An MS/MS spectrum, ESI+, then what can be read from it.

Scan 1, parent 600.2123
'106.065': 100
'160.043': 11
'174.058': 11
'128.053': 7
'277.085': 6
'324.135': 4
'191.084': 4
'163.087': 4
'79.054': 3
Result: Small ions: 106.065 C7H8N+. Eluted at 575 s.

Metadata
Organism: Penicillium
Instrument: Q Exactive
Method: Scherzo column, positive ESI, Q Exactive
Extract: methanol-water (1:1)
Material: fungal Filtrate
Dataset: Tomato Endophyte Positive Mode
